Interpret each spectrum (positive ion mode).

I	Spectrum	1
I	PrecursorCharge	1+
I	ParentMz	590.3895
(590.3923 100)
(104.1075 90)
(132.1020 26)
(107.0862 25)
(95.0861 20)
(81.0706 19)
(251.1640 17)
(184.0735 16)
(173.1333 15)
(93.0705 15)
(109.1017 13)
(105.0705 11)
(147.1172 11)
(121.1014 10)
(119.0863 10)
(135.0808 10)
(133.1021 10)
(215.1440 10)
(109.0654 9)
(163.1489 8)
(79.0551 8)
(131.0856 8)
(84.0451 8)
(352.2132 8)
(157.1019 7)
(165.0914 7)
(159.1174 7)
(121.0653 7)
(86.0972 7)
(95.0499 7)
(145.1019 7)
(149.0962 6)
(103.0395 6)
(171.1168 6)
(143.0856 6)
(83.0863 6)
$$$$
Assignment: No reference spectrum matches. Ranked ion formulas (unconfirmed): C30H56NO10+ (score 0.79, explains 92%). Assuming C30H56NO10+: main product ions: 251.1640 C15H23O3+, 215.1440 C15H19O+, 173.1333 C13H17+, 171.1168 C13H15+, 165.0914 C10H13O2+, 163.1489 C12H19+, 159.1174 C12H15+, 157.1019 C12H13+, 149.0962 C10H13O+, 147.1172 C11H15+, 143.0856 C11H11+, 135.0808 C9H11O+, 131.0856 C10H11+, 121.0653 C8H9O+, 119.0863 C9H11+, 109.1017 C8H13+, 109.0654 C7H9O+, 107.0862 C8H11+, 105.0705 C8H9+, 103.0395 C4H7O3+, 95.0861 C7H11+, 95.0499 C6H7O+, 93.0705 C7H9+, 83.0863 C6H11+, 81.0706 C6H9+, 79.0551 C6H7+. RT 10.3 min.

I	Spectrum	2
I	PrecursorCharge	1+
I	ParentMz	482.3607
(104.1074 100) C5H14NO+
(482.3609 17) precursor
(184.0735 13) C5H15NO4P+
(86.0970 10) C5H12N+
(125.0001 6) C2H6O4P+
$$$$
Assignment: Probably LPC O-16:0, C24H52NO6P, as [M+H]+. (p = 0.84). RT 10.4 min.

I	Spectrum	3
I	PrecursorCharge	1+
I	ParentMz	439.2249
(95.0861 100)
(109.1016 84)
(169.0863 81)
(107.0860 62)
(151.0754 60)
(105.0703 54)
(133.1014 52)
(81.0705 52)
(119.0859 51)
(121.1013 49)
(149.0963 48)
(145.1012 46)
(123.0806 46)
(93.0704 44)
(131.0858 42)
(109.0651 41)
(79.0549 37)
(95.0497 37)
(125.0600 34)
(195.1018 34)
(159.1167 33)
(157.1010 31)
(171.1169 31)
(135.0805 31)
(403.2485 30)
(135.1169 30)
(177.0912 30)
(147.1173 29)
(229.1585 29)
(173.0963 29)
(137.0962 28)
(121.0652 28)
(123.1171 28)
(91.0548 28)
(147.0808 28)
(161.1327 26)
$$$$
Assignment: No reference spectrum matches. Ranked ion formulas (unconfirmed): C23H36O6P+ (score 0.21, explains 100%). Mass differences fit HCl to 403.2485. Low-mass fragments fit 171.1169 C13H15+, 161.1327 C12H17+, 159.1167 C12H15+, 149.0963 C10H13O+, 147.1173 C11H15+, 137.0962 C9H13O+, 135.1169 C10H15+, 135.0805 C9H11O+, 131.0858 C10H11+, 125.0600 C7H9O2+, 123.1171 C9H15+, 123.0806 C8H11O+, 121.0652 C8H9O+, 119.0859 C9H11+, 109.1016 C8H13+, 109.0651 C7H9O+, 107.0860 C8H11+, 105.0703 C8H9+, 95.0861 C7H11+, 95.0497 C6H7O+, 93.0704 C7H9+, 91.0548 C7H7+, 81.0705 C6H9+, 79.0549 C6H7+. RT 10.5 min.

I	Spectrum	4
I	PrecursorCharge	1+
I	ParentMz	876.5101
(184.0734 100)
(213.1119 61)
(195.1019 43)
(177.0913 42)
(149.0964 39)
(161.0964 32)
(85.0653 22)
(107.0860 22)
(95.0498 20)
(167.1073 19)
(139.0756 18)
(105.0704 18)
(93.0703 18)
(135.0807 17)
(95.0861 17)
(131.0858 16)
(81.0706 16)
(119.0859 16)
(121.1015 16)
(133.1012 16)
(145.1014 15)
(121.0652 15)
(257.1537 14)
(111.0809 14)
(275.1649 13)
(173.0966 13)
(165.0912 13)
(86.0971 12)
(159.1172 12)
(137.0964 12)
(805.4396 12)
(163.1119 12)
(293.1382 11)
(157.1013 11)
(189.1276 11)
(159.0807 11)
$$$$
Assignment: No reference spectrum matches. Formula: undetermined. Low-mass fragments fit 167.1073 C10H15O2+, 163.1119 C11H15O+, 159.1172 C12H15+, 157.1013 C12H13+, 149.0964 C10H13O+, 137.0964 C9H13O+, 135.0807 C9H11O+, 131.0858 C10H11+, 121.0652 C8H9O+, 119.0859 C9H11+, 111.0809 C7H11O+, 107.0860 C8H11+, 105.0704 C8H9+, 95.0861 C7H11+, 95.0498 C6H7O+, 93.0703 C7H9+, 86.0971 C5H12N+, 85.0653 C5H9O+, 81.0706 C6H9+. RT 10.5 min.

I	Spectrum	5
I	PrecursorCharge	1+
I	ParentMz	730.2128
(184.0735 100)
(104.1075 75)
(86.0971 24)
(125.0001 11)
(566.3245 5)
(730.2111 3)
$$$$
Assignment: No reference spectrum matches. Ranked ion formulas (unconfirmed): C36H37NNaO14+ (score 0.13, explains 92%). Low-mass fragments fit 104.1075 C5H14NO+, 86.0971 C5H12N+. RT 10.2 min.

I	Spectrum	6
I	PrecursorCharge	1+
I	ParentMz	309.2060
(221.1172 100) C13H17O3+
(115.0392 98) C5H7O3+
(85.0290 91) C4H5O2+
(175.1118 35) C12H15O+
(253.1433 18) C14H21O4+
(193.1224 16) C12H17O2+
(87.0446 16) C4H7O2+
(203.1067 13)
(161.0961 12) C11H13O+
(165.0547 10) C9H9O3+
(133.1012 9)
(309.2071 8) precursor
(137.0598 4) C8H9O2+
(179.1067 4)
(133.0650 3)
(277.1797 3)
(119.0857 3)
(83.0861 3)
$$$$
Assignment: Likely formula C18H28O4 ([M+H]+, ion C18H29O4+). (p = 0.84). RT 10.3 min.

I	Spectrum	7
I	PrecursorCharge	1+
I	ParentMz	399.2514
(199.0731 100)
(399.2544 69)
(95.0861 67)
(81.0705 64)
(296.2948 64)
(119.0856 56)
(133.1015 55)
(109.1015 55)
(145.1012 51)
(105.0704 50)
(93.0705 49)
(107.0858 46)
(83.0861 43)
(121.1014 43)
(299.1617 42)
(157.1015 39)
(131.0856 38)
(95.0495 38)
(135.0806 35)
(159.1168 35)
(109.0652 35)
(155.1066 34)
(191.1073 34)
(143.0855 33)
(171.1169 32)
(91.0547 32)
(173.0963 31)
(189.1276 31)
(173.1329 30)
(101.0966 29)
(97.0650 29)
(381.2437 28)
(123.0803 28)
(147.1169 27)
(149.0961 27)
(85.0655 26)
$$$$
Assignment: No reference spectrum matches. Ranked ion formulas (unconfirmed): C18H40O7P+ (score 0.70, explains 94%). If right, neutral C18H39O7P, [M+H]+. Assuming C18H40O7P+: fragment formulas: 299.1617 C12H28O6P+, 199.0731 C6H16O5P+, 191.1073 C12H15O2+, 189.1276 C13H17O+, 173.1329 C13H17+, 173.0963 C12H13O+, 171.1169 C13H15+, 159.1168 C12H15+, 157.1015 C12H13+, 155.1066 C9H15O2+, 149.0961 C10H13O+, 147.1169 C11H15+, 143.0855 C11H11+, 135.0806 C9H11O+, 131.0856 C10H11+, 123.0803 C8H11O+, 119.0856 C9H11+, 109.1015 C8H13+, 109.0652 C7H9O+, 107.0858 C8H11+, 105.0704 C8H9+, 101.0966 C6H13O+, 97.0650 C6H9O+, 95.0861 C7H11+, 95.0495 C6H7O+, 93.0705 C7H9+, 91.0547 C7H7+, 85.0655 C5H9O+, 83.0861 C6H11+, 81.0705 C6H9+. RT 10.4 min.

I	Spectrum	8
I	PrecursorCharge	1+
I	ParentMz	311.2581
(311.2583 100) precursor
(83.0862 52) C6H11+
(97.1017 46) C7H13+
(121.1016 20)
(81.0705 16) C6H9+
(95.0861 14) C7H11+
(107.0859 13) C8H11+
(111.1173 13) C8H15+
(93.0704 11) C7H9+
(283.1328 10)
(135.1169 9) C10H15+
(109.1016 9) C8H13+
(209.1162 7)
(85.1018 7) C6H13+
(97.0655 7) C6H9O+
(79.0550 6) C6H7+
(237.1123 6)
(123.1168 6) C9H15+
(133.1011 5)
(149.1326 5) C11H17+
(119.0859 5) C9H11+
(145.1018 5)
(251.1051 5)
(125.0962 4) C8H13O+
(105.0702 4) C8H9+
(95.0497 4) C6H7O+
(109.0652 4) C7H9O+
(139.1120 4) C9H15O+
(111.0808 4) C7H11O+
(91.0548 4) C7H7+
(157.1013 4) C12H13+
(187.1121 4)
(159.1170 4) C12H15+
(99.0445 4) C5H7O2+
(131.0855 3) C10H11+
(135.0805 3) C9H11O+
$$$$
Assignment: Tentatively the lipid MG 16:1 (C19H36O4, [M+H-H2O]+). (p = 0.76). RT 10.3 min.

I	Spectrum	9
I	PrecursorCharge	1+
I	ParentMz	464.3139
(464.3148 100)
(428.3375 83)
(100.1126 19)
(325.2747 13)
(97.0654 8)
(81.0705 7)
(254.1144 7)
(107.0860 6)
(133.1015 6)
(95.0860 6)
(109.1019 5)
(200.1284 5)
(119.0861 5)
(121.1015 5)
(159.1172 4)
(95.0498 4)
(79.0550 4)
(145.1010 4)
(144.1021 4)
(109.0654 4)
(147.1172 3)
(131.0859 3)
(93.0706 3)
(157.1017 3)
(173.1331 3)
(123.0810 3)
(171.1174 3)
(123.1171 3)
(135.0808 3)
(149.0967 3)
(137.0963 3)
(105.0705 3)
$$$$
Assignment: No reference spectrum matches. Formula: undetermined. Mass differences fit HCl to 428.3375. Low-mass fragments fit 159.1172 C12H15+, 119.0861 C9H11+, 109.1019 C8H13+, 107.0860 C8H11+, 100.1126 C6H14N+, 97.0654 C6H9O+, 95.0860 C7H11+, 95.0498 C6H7O+, 81.0705 C6H9+. RT 10.4 min.

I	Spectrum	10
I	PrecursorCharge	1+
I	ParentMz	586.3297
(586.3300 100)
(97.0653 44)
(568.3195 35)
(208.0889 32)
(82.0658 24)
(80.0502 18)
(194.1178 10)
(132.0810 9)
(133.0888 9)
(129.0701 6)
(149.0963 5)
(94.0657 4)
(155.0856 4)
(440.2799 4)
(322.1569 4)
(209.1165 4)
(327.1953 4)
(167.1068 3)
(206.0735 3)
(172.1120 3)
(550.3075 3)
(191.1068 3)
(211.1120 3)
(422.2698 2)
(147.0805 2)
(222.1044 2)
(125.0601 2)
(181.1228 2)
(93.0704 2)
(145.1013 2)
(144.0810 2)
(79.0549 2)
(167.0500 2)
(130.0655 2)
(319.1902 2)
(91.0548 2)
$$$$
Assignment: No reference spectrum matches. Ranked ion formulas (unconfirmed): C35H44N3O5+ (score 0.09, explains 100%). Mass differences fit H2O to 568.3195. Low-mass fragments fit 172.1120 C12H14N+, 155.0856 C12H11+, 149.0963 C10H13O+, 132.0810 C9H10N+, 129.0701 C10H9+, 97.0653 C6H9O+, 94.0657 C6H8N+, 82.0658 C5H8N+, 80.0502 C5H6N+. RT 10.6 min.

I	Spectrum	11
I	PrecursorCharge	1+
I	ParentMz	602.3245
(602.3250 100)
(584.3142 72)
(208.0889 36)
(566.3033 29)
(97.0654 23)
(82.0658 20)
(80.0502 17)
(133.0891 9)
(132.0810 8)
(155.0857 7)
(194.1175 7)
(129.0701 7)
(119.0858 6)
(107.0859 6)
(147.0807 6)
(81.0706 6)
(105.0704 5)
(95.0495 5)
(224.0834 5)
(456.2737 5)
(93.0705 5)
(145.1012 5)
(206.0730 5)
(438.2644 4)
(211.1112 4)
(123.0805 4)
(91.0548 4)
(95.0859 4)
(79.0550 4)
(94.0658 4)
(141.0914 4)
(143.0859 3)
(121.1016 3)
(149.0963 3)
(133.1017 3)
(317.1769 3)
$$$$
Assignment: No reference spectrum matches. Ranked ion formulas (unconfirmed): C33H49NO7P+ (score 0.77, explains 97%); C35H44N3O6+ (score 0.10, explains 97%). If right, neutral C33H48NO7P, [M+H]+. Assuming C33H49NO7P+: assigned ions: 584.3142 C33H47NO6P+, 566.3033 C33H45NO5P+, 438.2644 C27H36NO4+, 194.1175 C11H16NO2+, 155.0857 C12H11+, 149.0963 C10H13O+, 147.0807 C10H11O+, 143.0859 C11H11+, 141.0914 C8H13O2+, 132.0810 C9H10N+, 129.0701 C10H9+, 123.0805 C8H11O+, 119.0858 C9H11+, 107.0859 C8H11+, 105.0704 C8H9+, 97.0654 C6H9O+, 95.0859 C7H11+, 95.0495 C6H7O+, 94.0658 C6H8N+, 93.0705 C7H9+, 91.0548 C7H7+, 82.0658 C5H8N+, 81.0706 C6H9+, 80.0502 C5H6N+, 79.0550 C6H7+. Mass differences fit H2O to 584.3142. RT 10.3 min.

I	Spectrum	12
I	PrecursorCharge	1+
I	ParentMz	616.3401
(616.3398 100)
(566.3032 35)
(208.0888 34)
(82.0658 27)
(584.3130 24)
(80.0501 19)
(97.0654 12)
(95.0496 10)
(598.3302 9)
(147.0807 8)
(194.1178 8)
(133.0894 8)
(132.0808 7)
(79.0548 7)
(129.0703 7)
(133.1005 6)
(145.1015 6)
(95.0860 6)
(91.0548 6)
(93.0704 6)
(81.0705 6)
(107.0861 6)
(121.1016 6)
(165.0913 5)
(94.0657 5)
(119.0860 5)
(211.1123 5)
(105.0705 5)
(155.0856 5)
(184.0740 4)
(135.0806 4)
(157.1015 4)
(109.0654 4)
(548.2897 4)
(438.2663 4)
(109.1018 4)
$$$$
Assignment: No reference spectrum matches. Formula: undetermined. Mass differences fit H2O to 598.3302. Low-mass fragments fit 157.1015 C12H13+, 155.0856 C12H11+, 135.0806 C9H11O+, 132.0808 C9H10N+, 129.0703 C10H9+, 119.0860 C9H11+, 109.1018 C8H13+, 109.0654 C7H9O+, 107.0861 C8H11+, 105.0705 C8H9+, 97.0654 C6H9O+, 95.0860 C7H11+, 95.0496 C6H7O+, 94.0657 C6H8N+, 93.0704 C7H9+, 91.0548 C7H7+, 82.0658 C5H8N+, 81.0705 C6H9+, 80.0501 C5H6N+, 79.0548 C6H7+. RT 10.5 min.

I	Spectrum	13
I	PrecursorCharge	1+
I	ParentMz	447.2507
(447.2508 100) precursor
(136.9999 79) C3H6O4P+
(155.0105 69) C3H8O5P+
(311.2578 66) C19H35O3+
(98.9846 38) H4O4P+
(83.0861 36) C6H11+
(97.1017 28) C7H13+
(81.0705 24) C6H9+
(121.1014 21)
(95.0861 20) C7H11+
(93.0704 20) C7H9+
(107.0860 18) C8H11+
(109.1015 16) C8H13+
(133.1014 15)
(237.2206 11)
(193.0258 11) C6H10O5P+
(135.1168 11) C10H15+
(105.0702 11) C8H9+
(119.0859 10) C9H11+
(211.0367 10) C6H12O6P+
(95.0495 10) C6H7O+
(109.0651 9) C7H9O+
(123.1172 9) C9H15+
(145.1008 9)
(79.0548 9) C6H7+
(161.0958 8) C11H13O+
(111.0806 8) C7H11O+
(131.0856 8) C10H11+
(157.1014 8) C12H13+
(149.0964 7) C10H13O+
(97.0655 7) C6H9O+
(111.1173 7) C8H15+
(149.1329 7) C11H17+
(143.0859 7) C11H11+
(173.1328 6) C13H17+
(147.0806 6) C10H11O+
$$$$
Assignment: Ion formula probably C22H40O7P+. Class: Glycerophospholipids. (p = 0.78). RT 10.6 min.

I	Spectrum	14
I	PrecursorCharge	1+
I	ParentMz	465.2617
(311.2580 100) C19H35O3+
(155.0104 55) C3H8O5P+
(98.9846 25) H4O4P+
(83.0861 16) C6H11+
(97.1017 16) C7H13+
(447.2507 15) C22H40O7P+
(121.1014 9)
(237.2213 7) C16H29O+
(81.0705 7) C6H9+
(135.1169 6) C10H15+
(95.0860 5) C7H11+
(136.9999 5) C3H6O4P+
(111.1171 4) C8H15+
(93.0704 4)
(107.0859 4)
(129.0548 3)
(109.1015 3)
$$$$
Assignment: Ion formula probably C22H42O8P+. Class: Glycerophospholipids. (p = 0.81). RT 10.5 min.

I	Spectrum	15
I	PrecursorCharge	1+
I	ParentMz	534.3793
(534.3793 100) precursor
(516.3710 19) C31H50NO5+
(95.0860 11) C7H11+
(454.3502 10)
(107.0859 8) C8H11+
(133.1011 8)
(208.1697 8) C13H22NO+
(109.1014 8) C8H13+
(89.0603 7)
(121.1014 7)
(93.0706 7) C7H9+
(81.0705 6) C6H9+
(173.1334 6) C13H17+
(437.3492 5)
(105.0705 5) C8H9+
(112.0763 5) C6H10NO+
(131.0860 5) C10H11+
(147.1175 5) C11H15+
(157.1015 5) C12H13+
(171.1172 5) C13H15+
(145.1016 5)
(159.1174 5) C12H15+
(95.0499 5) C6H7O+
(119.0862 4) C9H11+
(109.0653 4) C7H9O+
(498.3564 4)
(123.0811 4) C8H11O+
(85.0655 4) C5H9O+
(97.0651 4) C6H9O+
(133.0863 4)
(123.1173 4) C9H15+
(143.0860 4) C11H11+
(135.0807 4) C9H11O+
(264.1958 3) C16H26NO2+
(104.1076 3) C5H14NO+
(113.0967 3) C7H13O+
$$$$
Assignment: Likely formula C31H51NO6 ([M+H]+, ion C31H52NO6+). (p = 0.81). RT 10.5 min.

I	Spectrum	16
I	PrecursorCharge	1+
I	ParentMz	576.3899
(576.3896 100) precursor
(84.0450 26) C4H6NO+
(159.1170 25) C12H15+
(95.0861 17) C7H11+
(81.0705 17) C6H9+
(145.1013 15)
(102.0555 14) C4H8NO2+
(439.3587 12) C30H47O2+
(93.0704 12) C7H9+
(104.1075 12) C5H14NO+
(173.1328 11) C13H17+
(107.0859 11) C8H11+
(157.1014 10) C12H13+
(85.0291 10) C4H5O2+
(105.0703 10) C8H9+
(109.1016 9) C8H13+
(121.1015 9)
(91.0548 9) C7H7+
(135.1171 9) C10H15+
(119.0858 8) C9H11+
(79.0550 8) C6H7+
(147.1168 8) C11H15+
(379.3362 7) C28H43+
(161.1327 7) C12H17+
(131.0857 7) C10H11+
(522.3946 7) C31H54O6+•
(175.1484 6) C13H19+
(121.0651 6) C8H9O+
(133.1011 6)
(149.1328 5) C11H17+
(201.1277 5) C14H17O+
(171.1168 5) C13H15+
(123.1171 4) C9H15+
(558.4165 4)
(143.0857 4) C11H11+
(95.0497 4) C6H7O+
$$$$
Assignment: Ion formula probably C33H54NO7+. (p = 0.65). RT 10.3 min.

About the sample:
Source given for the study: environmental samples
Acquired on: Q Exactive
Preparation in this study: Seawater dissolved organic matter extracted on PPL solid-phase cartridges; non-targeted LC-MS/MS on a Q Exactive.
Extract: PPL solid-phase extraction
Setting: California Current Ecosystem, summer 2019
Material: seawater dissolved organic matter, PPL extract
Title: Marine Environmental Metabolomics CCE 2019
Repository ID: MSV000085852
